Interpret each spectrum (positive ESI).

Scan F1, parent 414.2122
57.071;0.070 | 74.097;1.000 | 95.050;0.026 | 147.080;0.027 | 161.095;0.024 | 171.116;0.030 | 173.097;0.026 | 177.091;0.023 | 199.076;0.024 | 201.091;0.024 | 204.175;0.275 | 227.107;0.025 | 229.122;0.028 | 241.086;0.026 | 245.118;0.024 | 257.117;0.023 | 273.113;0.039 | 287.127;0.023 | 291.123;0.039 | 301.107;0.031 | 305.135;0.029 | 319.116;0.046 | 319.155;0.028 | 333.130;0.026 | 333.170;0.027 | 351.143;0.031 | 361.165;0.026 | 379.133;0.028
Ranked ion formulas (unconfirmed): C20H32NO8+ (score 0.64, explains 57%). Under C20H32NO8+: peaks explained: 204.175 C14H22N+, 57.071 C4H9+. Eluted at 316 s.

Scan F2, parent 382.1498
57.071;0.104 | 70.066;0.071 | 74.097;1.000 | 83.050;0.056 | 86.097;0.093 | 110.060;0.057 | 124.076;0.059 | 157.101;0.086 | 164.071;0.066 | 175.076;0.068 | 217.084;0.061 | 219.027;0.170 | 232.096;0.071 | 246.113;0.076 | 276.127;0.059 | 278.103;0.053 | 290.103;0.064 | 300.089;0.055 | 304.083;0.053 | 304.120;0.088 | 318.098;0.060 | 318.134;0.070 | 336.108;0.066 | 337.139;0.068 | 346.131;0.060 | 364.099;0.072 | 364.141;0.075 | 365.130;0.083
Tentative composition C18H24NO8+. Eluted at 162 s.
Peaks: 57.071 C4H9+; 70.066 C4H8N+; 74.097 C4H12N+; 83.050 C5H7O+; 86.097 C5H12N+; 110.060 C6H8NO+; 124.076 C7H10NO+; 157.101 C12H13+; 164.071 C9H10NO2+; 175.076 C11H11O2+; 246.113 C14H16NO3+; 278.103 C14H16NO5+; 290.103 C15H16NO5+ (C3H8O3 lost); 304.083 C15H14NO6+ (C3H10O2 lost); 318.098 C16H16NO6+ (C2H8O2 lost); 318.134 C17H20NO5+ (CH2O2 + H2O lost); 336.108 C16H18NO7+ (C2H6O lost); 364.141 C18H22NO7+ (H2O lost)

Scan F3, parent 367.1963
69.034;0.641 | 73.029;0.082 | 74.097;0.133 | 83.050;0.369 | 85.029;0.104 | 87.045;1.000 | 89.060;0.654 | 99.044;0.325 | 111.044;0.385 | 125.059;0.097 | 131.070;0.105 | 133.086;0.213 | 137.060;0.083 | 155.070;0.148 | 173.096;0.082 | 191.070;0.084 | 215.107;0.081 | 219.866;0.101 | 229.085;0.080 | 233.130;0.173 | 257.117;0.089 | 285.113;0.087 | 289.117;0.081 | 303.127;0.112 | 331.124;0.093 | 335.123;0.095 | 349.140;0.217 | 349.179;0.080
Fragments with one fitting formula: 133.086 C6H13O3+, 131.070 C6H11O3+, 111.044 C6H7O2+, 99.044 C5H7O2+, 89.060 C4H9O2+, 87.045 C4H7O2+, 85.029 C4H5O2+, 83.050 C5H7O+, 74.097 C4H12N+, 73.029 C3H5O2+, 69.034 C4H5O+. Possible markers: 133.086 (polyethylene glycol unit), 89.060 (polyethylene glycol unit). Eluted at 148 s.

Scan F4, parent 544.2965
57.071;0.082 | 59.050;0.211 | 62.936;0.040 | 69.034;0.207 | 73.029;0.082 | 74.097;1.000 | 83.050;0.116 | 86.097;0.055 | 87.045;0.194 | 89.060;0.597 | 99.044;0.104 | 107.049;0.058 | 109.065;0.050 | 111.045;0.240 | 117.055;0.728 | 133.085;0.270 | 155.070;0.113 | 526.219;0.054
Ranked ion formulas (unconfirmed): C23H46NO13+ (score 0.82, explains 74%). Under C23H46NO13+: fragment formulas: 155.070 C8H11O3+, 133.085 C6H13O3+, 117.055 C5H9O3+, 111.045 C6H7O2+, 109.065 C7H9O+, 107.049 C7H7O+, 99.044 C5H7O2+, 89.060 C4H9O2+, 87.045 C4H7O2+, 83.050 C5H7O+, 73.029 C3H5O2+, 69.034 C4H5O+, 59.050 C3H7O+, 57.071 C4H9+. Eluted at 241 s.

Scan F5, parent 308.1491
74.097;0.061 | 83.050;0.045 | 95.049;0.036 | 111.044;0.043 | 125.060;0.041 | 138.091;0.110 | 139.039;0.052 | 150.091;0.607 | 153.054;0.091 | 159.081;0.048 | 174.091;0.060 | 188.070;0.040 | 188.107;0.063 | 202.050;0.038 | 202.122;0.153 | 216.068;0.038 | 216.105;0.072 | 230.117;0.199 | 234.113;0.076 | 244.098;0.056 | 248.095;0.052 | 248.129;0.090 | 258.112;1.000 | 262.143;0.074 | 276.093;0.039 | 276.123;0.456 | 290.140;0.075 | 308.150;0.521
Likely formula C16H21NO5 ([M+H]+, ion C16H22NO5+). Eluted at 300 s.
Peaks: 74.097 C4H12N+; 83.050 C5H7O+; 111.044 C6H7O2+; 125.060 C7H9O2+; 138.091 C8H12NO+; 139.039 C7H7O3+; 150.091 C9H12NO+; 153.054 C8H9O3+; 159.081 C11H11O+; 174.091 C11H12NO+; 188.107 C12H14NO+; 230.117 C14H16NO2+ (C2H6O3 lost); 234.113 C13H16NO3+ (C3H6O2 lost); 244.098 C14H14NO3+ (C2H8O2 lost); 248.129 C14H18NO3+ (C2H4O2 lost); 258.112 C15H16NO3+ (CH6O2 lost); 262.143 C15H20NO3+ (CH2O2 lost); 276.123 C15H18NO4+ (CH4O lost); 290.140 C16H20NO4+ (H2O lost); 308.150 precursor

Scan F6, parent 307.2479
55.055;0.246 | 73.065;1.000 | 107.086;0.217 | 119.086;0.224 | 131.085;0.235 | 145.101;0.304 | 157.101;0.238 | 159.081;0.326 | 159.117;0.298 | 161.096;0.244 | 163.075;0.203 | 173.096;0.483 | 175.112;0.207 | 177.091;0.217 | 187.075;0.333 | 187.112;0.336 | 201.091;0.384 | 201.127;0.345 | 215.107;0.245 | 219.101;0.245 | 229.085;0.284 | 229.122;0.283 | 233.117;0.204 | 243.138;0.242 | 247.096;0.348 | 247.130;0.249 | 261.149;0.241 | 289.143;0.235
Tentative composition C16H35O5+. Much of the strong signal is not assigned to this ion. Eluted at 320 s.

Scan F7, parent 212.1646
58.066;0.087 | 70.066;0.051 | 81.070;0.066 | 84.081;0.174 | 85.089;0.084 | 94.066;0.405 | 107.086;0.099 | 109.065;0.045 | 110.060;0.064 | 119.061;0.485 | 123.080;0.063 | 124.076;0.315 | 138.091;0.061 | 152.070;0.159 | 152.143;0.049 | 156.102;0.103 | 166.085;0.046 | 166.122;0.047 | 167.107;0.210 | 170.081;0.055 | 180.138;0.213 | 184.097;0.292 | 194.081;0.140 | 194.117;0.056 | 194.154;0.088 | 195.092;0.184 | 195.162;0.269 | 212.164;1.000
Tentative composition C12H22NO2+. Eluted at 158 s.
Peaks: 58.066 C3H8N+; 70.066 C4H8N+; 81.070 C6H9+; 84.081 C5H10N+; 94.066 C6H8N+; 107.086 C8H11+; 109.065 C7H9O+; 110.060 C6H8NO+; 123.080 C8H11O+ (C4H11NO lost); 124.076 C7H10NO+ (C5H12O lost); 138.091 C8H12NO+ (C4H10O lost); 152.143 C10H18N+ (C2H4O2 lost); 156.102 C8H14NO2+ (C4H8 lost); 166.122 C10H16NO+ (C2H6O lost); 167.107 C10H15O2+ (C2H7N lost); 180.138 C11H18NO+ (CH4O lost); 194.154 C12H20NO+ (H2O lost); 212.164 precursor

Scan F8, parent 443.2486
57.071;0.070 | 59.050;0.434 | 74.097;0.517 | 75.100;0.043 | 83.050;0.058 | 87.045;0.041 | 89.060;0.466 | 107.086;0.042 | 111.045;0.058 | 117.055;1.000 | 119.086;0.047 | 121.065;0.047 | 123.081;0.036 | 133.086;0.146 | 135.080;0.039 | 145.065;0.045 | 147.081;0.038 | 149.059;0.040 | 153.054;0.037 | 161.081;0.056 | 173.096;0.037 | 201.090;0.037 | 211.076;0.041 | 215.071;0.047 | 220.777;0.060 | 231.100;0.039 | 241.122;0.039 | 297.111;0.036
Tentative composition C19H39O11+. Eluted at 230 s.
Ranked candidates for C19H38O11 [M+H]+: COC(=O)COCCOCCOCCOCCOCCOCCOCCOCCO: 0.18; O=C(O)CCOCCOCCOCCOCCOCCOCCOCCOCCO: 0.10; other: 0.72
Peaks: 57.071 C4H9+; 59.050 C3H7O+; 83.050 C5H7O+; 87.045 C4H7O2+; 89.060 C4H9O2+; 107.086 C8H11+; 111.045 C6H7O2+; 117.055 C5H9O3+; 119.086 C9H11+; 121.065 C8H9O+; 133.086 C6H13O3+; 145.065 C10H9O+; 149.059 C9H9O2+; 161.081 C7H13O4+; 211.076 C14H11O2+; 215.071 C13H11O3+

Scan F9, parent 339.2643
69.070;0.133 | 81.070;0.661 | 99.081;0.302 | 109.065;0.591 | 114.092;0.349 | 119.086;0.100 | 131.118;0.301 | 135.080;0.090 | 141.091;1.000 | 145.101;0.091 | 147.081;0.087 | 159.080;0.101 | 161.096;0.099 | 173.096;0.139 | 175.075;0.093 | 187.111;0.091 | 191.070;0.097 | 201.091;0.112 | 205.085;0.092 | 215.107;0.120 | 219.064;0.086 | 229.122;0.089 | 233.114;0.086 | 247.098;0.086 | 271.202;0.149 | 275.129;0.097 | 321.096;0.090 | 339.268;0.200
Tentative composition C19H35N2O3+. Eluted at 227 s.
Peaks: 69.070 C5H9+; 81.070 C6H9+; 99.081 C6H11O+; 109.065 C7H9O+; 114.092 C6H12NO+; 119.086 C9H11+; 131.118 C6H15N2O+; 135.080 C9H11O+; 141.091 C8H13O2+; 145.101 C11H13+; 147.081 C10H11O+; 159.080 C11H11O+; 161.096 C11H13O+; 173.096 C12H13O+; 271.202 C14H27N2O3+ (C5H8 lost); 339.268 precursor

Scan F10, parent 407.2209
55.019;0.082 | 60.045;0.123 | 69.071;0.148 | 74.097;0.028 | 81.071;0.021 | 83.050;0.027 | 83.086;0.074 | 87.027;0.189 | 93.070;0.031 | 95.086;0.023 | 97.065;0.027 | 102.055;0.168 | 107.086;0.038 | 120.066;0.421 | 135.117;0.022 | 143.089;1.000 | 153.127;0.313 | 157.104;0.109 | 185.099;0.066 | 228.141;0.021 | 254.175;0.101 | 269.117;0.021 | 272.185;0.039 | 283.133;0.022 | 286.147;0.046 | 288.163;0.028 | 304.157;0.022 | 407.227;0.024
Ranked ion formulas (unconfirmed): C18H35N2O6S+ (score 0.56, explains 73%). Top candidate: [M+H]+ of C18H34N2O6S. Under C18H35N2O6S+: fragments: 254.175 C14H24NO3+, 157.104 C9H17S+, 153.127 C10H17O+, 143.089 C8H15S+, 120.066 C4H10NO3+, 102.055 C4H8NO2+, 87.027 C4H7S+, 83.086 C6H11+, 69.071 C5H9+, 60.045 C2H6NO+, 55.019 C3H3O+. Eluted at 326 s.

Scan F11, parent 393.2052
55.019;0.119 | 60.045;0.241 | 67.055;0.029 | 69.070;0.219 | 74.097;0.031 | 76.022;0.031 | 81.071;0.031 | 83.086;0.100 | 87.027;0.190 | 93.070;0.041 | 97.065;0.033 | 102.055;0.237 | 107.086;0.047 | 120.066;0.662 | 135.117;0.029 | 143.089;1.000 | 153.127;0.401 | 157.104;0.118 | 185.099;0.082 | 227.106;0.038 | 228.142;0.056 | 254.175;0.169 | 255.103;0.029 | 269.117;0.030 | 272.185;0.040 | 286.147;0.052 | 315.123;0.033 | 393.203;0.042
Fragments with one fitting formula: 153.127 C10H17O+, 120.066 C4H10NO3+, 102.055 C4H8NO2+, 83.086 C6H11+, 69.070 C5H9+. Ranked ion formulas (unconfirmed): C17H33N2O6S+ (score 0.42, explains 76%). Eluted at 322 s.

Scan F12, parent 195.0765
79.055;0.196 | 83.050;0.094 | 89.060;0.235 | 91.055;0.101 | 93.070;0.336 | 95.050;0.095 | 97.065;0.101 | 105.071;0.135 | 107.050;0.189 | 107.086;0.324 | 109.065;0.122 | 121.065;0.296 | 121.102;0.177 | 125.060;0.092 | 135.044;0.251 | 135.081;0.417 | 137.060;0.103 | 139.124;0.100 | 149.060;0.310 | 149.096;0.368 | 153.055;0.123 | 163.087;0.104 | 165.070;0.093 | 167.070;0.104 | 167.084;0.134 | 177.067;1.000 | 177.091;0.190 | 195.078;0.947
Likely formula C9H10N2O3 ([M+H]+, ion C9H11N2O3+). Eluted at 152 s.
Peaks: 79.055 C6H7+; 83.050 C5H7O+; 91.055 C7H7+; 93.070 C7H9+; 95.050 C6H7O+; 97.065 C6H9O+ (C3H2N2O2 lost); 105.071 C8H9+ (CH2N2O3 lost); 107.050 C7H7O+ (C2H4N2O2 lost); 107.086 C8H11+ (CN2O3 lost); 109.065 C7H9O+ (C2H2N2O2 lost); 121.065 C8H9O+ (CH2N2O2 lost); 125.060 C7H9O2+ (C2H2N2O lost); 135.044 C8H7O2+ (CH4N2O lost); 137.060 C8H9O2+ (CH2N2O lost); 153.055 C8H9O3+ (CH2N2 lost); 177.067 C9H9N2O2+ (H2O lost); 195.078 precursor

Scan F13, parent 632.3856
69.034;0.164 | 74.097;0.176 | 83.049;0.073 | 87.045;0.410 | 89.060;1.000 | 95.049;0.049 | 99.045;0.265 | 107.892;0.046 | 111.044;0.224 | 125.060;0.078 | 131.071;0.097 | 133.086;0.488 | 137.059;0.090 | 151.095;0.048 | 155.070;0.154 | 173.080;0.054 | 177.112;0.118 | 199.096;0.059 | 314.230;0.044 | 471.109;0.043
Tentative composition C28H58NO14+. Eluted at 222 s.
Peaks: 69.034 C4H5O+; 83.049 C5H7O+; 87.045 C4H7O2+; 89.060 C4H9O2+; 95.049 C6H7O+; 99.045 C5H7O2+; 111.044 C6H7O2+; 125.060 C7H9O2+; 131.071 C6H11O3+; 133.086 C6H13O3+; 137.059 C8H9O2+; 155.070 C8H11O3+; 177.112 C8H17O4+; 199.096 C10H15O4+

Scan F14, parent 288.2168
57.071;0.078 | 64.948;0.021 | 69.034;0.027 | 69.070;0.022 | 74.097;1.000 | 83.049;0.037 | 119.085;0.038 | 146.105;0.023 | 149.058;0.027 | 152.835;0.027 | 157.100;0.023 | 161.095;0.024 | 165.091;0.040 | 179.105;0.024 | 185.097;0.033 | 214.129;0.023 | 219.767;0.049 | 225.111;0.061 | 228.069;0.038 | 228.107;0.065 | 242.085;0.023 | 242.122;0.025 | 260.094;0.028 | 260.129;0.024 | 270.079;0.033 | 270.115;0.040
Fragments with one fitting formula: 74.097 C4H12N+. Ranked ion formulas (unconfirmed): C15H30NO4+ (score 0.14, explains 26%). Eluted at 301 s.

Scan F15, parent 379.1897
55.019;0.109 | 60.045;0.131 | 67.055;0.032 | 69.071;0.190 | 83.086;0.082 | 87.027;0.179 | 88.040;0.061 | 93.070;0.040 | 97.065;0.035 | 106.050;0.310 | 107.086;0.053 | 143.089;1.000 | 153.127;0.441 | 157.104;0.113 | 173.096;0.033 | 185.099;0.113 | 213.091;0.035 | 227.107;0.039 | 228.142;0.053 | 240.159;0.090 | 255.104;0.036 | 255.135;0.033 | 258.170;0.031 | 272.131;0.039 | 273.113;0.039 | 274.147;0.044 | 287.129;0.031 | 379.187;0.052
Fragments with one fitting formula: 153.127 C10H17O+, 107.086 C8H11+, 106.050 C3H8NO3+, 88.040 C3H6NO2+, 83.086 C6H11+, 69.071 C5H9+. Ranked ion formulas (unconfirmed): C16H31N2O6S+ (score 0.44, explains 75%). Eluted at 292 s.

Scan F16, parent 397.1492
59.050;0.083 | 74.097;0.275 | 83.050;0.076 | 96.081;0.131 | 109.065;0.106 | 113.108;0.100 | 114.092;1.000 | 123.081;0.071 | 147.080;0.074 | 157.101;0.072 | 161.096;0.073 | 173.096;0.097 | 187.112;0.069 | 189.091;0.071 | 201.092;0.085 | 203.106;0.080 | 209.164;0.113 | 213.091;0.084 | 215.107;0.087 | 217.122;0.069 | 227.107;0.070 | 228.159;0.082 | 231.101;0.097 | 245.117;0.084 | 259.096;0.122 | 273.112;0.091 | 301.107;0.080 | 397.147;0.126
The ion is C19H25O9+. A better scan would help confirm this. Much of the strong signal is not assigned to this ion. Eluted at 297 s.

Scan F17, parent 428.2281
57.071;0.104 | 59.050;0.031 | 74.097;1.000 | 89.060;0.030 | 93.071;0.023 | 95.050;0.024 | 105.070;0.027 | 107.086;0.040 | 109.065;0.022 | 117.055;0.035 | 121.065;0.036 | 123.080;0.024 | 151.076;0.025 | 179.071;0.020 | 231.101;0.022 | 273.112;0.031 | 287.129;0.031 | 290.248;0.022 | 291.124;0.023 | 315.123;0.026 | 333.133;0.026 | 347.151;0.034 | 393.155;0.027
Tentative composition C21H34NO8+. A better scan would help confirm this. Eluted at 308 s.
Peaks: 57.071 C4H9+; 107.086 C8H11+

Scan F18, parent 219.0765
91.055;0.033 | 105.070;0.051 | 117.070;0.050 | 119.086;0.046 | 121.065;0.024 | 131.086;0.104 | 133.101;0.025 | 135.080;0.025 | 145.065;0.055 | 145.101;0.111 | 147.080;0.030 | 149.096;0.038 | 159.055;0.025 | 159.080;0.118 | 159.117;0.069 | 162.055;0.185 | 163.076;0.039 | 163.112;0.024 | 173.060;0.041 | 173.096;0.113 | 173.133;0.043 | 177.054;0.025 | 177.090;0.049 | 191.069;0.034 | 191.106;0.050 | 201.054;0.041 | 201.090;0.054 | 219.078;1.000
Tentative composition C11H11N2O3+. Eluted at 249 s.

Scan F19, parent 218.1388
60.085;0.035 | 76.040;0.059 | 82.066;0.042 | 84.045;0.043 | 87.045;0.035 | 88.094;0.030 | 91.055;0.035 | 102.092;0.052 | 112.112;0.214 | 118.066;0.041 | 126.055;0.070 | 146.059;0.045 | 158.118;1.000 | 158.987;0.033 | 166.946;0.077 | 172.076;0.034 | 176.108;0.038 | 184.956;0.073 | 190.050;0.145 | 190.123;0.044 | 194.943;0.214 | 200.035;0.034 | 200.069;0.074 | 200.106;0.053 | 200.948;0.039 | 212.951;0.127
Tentative composition C10H20NO4+. Eluted at 158 s.
Peaks: 76.040 C2H6NO2+; 82.066 C5H8N+; 84.045 C4H6NO+; 102.092 C5H12NO+; 112.112 C7H14N+; 118.066 C8H8N+; 158.118 C8H16NO2+ (C2H4O2 lost)

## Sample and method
Source given for the study: environmental samples
Instrument: Q Exactive HF
Preparation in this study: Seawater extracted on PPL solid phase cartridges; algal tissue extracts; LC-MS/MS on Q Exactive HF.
Sample metadata: extract: PPL solid phase extraction; setting: kelp forest site 1; material: seawater dissolved organic matter; water position: Benthos
Data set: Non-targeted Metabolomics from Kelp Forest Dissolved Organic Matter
